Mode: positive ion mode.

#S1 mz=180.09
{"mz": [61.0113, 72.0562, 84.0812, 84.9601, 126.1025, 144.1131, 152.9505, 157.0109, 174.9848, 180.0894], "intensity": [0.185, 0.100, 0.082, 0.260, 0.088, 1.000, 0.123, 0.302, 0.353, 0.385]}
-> Small ions: 144.1131 C6H14N3O+, 84.0812 C5H10N+, 72.0562 C2H6N3+. Formula: undetermined. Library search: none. Retention 1.1 min.

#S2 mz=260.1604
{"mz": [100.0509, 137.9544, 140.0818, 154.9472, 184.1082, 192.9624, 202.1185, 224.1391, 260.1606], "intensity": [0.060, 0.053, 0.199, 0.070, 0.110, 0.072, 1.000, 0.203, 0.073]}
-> Small ions: 140.0818 C6H10N3O+, 100.0509 C3H6N3O+. Formula: undetermined. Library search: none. Retention 0.9 min.

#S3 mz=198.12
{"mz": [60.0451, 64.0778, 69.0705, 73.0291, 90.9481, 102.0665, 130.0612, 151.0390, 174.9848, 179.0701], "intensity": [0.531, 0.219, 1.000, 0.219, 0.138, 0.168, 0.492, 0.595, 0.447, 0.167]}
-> Small ions: 102.0665 C3H8N3O+, 73.0291 C3H5O2+, 69.0705 C5H9+, 60.0451 C2H6NO+. Formula: undetermined. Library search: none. Retention 1.3 min.

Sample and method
Organism or sample type: Euphorbiaceae
Instrument: Q-Exactive Plus
Preparation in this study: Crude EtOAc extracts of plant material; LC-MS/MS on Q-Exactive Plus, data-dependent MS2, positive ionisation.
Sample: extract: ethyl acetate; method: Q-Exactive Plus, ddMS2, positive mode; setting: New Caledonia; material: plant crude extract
Title: New Caledonian Euphorbiaceae part2
